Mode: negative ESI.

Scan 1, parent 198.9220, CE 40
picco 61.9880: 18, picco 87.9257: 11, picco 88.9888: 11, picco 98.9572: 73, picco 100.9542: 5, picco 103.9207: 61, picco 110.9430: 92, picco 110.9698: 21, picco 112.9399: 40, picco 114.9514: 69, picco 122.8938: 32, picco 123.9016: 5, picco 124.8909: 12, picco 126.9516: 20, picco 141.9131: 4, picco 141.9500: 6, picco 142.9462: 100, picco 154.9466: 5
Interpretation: Likely inorganic or metal-containing ion. Estimated probability 0.65. tR 0.8 min.

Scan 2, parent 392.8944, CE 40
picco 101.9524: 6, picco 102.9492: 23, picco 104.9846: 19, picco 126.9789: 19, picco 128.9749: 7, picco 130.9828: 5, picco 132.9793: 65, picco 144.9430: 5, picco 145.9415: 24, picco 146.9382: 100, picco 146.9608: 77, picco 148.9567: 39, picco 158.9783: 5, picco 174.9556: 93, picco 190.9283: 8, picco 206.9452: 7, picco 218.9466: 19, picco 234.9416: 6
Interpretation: Likely inorganic or metal-containing ion. Estimated probability 0.65. tR 0.8 min.

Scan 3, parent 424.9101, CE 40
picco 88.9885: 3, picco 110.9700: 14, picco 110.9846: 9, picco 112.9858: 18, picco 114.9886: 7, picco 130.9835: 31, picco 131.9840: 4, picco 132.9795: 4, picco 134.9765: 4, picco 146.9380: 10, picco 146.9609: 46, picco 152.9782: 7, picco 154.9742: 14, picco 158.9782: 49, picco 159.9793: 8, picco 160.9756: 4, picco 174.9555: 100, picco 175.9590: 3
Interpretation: Likely inorganic or metal-containing ion. Estimated probability 0.65. tR 0.8 min.

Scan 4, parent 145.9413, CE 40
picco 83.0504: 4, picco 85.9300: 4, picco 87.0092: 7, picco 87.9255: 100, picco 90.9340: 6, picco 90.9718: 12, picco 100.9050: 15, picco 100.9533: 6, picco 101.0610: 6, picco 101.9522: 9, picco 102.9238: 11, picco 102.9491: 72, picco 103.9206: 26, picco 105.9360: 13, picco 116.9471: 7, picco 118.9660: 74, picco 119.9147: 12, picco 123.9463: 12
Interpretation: Likely inorganic or metal-containing ion. Estimated probability 0.80. tR 0.8 min.

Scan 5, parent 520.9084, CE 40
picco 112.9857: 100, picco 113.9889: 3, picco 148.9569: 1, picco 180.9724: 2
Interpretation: Reads as salt cluster ion (C8O8F12Na3-). Estimated probability 0.68. tR 0.8 min.

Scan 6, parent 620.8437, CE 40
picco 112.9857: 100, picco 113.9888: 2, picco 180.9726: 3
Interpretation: Likely inorganic or metal-containing ion. Estimated probability 0.80. tR 0.8 min.

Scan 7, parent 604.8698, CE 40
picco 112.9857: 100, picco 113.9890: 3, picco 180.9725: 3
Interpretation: Reads as salt cluster ion (C9H9O18Na7K-). Estimated probability 0.59. tR 0.8 min.

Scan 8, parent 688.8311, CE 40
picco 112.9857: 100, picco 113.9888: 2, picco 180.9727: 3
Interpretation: Reads as salt cluster ion (C10O10F15Na2K2-). Estimated probability 0.56. tR 0.8 min.

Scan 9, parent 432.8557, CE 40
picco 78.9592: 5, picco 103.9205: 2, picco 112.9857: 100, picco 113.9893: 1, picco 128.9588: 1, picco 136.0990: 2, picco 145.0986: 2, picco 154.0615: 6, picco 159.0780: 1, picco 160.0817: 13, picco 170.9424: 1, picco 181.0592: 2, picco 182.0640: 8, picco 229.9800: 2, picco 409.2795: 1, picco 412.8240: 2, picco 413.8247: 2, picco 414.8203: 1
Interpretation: Likely inorganic or metal-containing ion. Estimated probability 0.80. tR 0.8 min.

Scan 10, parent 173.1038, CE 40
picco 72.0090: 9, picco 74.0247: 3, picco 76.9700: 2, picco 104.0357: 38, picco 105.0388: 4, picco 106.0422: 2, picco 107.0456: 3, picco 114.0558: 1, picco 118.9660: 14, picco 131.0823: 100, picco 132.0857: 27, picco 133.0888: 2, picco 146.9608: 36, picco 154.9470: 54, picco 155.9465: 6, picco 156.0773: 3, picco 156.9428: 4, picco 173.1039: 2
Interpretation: No annotation. tR 0.8 min.

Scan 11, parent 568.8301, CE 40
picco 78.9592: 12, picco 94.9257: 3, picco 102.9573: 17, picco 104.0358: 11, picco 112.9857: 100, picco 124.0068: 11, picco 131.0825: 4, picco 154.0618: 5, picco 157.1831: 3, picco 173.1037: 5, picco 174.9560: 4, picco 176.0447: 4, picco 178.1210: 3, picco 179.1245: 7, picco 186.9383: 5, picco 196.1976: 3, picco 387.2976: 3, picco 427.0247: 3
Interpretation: No annotation. tR 0.8 min.

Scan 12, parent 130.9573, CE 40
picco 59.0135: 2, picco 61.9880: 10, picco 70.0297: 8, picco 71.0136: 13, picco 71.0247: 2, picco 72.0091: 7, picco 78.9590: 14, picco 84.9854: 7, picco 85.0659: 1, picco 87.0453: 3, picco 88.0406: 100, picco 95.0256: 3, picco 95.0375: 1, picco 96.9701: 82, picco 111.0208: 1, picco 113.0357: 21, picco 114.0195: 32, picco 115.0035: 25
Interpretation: Precursor loses H2S to 96.9701. The spectrum may be mixed. tR 0.9 min.

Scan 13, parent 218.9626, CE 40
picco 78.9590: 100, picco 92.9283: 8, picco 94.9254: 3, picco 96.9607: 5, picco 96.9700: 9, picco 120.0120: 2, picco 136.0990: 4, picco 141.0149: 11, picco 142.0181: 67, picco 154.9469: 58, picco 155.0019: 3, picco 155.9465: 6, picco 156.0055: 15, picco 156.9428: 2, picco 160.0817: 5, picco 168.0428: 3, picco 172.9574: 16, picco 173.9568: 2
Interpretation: Precursor loses CH2O2 to 172.9574, CH2O2 + H2O to 154.9469. tR 0.9 min.

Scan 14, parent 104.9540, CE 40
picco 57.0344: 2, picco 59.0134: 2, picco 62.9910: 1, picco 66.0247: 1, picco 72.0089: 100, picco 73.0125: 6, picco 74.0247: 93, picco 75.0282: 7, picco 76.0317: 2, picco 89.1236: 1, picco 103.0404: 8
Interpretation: No confident match or formula. tR 0.9 min.

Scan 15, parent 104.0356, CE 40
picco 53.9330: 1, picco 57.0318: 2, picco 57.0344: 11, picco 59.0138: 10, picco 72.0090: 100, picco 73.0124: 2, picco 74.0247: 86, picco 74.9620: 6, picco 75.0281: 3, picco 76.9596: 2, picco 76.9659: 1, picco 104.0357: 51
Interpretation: Precursor loses CH2O to 74.0247, CH4O to 72.0090. tR 0.9 min.

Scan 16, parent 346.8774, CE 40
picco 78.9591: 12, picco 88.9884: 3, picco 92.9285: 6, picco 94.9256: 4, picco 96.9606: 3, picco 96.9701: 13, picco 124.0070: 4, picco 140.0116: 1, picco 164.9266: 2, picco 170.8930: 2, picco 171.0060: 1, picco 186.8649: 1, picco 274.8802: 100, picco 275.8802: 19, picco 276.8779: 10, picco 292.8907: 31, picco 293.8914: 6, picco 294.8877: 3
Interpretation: Likely inorganic or metal-containing ion. Estimated probability 0.80. tR 0.9 min.

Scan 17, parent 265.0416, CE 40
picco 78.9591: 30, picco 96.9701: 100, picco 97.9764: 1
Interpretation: C7H11N3O6P-; most likely C7H12N3O6P as [M-H]-. No structure assigned. The selected precursor is its M+1 isotope peak. Estimated probability 0.77. tR 0.9 min.

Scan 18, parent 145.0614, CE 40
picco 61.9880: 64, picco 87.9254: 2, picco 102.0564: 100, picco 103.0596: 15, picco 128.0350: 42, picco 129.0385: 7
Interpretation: Precursor loses NH3 to 128.0350, HNCO to 102.0564. tR 0.9 min.

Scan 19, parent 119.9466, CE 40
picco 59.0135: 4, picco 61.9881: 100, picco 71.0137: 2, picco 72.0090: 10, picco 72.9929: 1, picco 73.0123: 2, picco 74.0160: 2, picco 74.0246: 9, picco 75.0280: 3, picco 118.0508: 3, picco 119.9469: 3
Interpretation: Unassigned. tR 0.9 min.

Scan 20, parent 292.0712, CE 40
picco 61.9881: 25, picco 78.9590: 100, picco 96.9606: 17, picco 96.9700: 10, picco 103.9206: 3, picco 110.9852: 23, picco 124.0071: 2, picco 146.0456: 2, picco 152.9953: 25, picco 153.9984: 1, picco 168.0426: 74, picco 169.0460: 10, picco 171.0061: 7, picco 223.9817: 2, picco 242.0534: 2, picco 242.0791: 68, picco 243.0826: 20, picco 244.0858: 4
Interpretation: Unassigned. tR 0.9 min.

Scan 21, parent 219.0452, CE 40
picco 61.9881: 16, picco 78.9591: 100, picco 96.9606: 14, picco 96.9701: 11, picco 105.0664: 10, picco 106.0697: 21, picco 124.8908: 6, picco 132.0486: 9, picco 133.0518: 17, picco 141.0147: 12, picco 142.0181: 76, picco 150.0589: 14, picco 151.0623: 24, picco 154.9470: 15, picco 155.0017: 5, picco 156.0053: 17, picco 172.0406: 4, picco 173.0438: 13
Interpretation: No annotation. The spectrum may be mixed. tR 0.9 min.

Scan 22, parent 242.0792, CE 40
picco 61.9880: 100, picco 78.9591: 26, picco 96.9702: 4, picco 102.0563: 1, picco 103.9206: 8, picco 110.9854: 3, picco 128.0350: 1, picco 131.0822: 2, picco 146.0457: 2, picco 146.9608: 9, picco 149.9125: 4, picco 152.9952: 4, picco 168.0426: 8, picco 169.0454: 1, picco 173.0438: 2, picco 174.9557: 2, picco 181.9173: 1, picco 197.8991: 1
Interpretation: No confident match or formula. The spectrum may be mixed. tR 0.9 min.

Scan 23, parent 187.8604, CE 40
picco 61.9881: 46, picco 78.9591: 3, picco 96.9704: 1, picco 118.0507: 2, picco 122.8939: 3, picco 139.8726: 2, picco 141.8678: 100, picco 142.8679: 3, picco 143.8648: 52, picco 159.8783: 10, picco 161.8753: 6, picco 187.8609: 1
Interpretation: Likely inorganic or metal-containing ion. Estimated probability 0.80. tR 0.9 min.

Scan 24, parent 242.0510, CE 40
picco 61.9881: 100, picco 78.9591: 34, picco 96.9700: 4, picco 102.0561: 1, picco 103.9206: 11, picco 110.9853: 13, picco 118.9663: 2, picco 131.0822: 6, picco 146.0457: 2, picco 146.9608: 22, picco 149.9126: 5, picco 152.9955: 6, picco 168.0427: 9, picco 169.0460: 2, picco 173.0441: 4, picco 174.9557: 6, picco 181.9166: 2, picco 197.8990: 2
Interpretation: Precursor loses C6H12O6 to 61.9881. tR 1.0 min.

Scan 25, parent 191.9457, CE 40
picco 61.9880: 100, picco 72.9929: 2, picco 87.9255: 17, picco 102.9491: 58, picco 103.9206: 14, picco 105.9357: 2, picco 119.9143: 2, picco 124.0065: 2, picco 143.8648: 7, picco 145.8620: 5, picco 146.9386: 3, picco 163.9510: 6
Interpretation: Likely inorganic or metal-containing ion. Estimated probability 0.80. tR 1.0 min.

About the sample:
Sample origin: Caenorhabditis elegans
Sample metadata: method: negative mode; fraction: 4.5-5 min; treatment: heat shock; fractionation: fraction 4.5-5 min
Dataset: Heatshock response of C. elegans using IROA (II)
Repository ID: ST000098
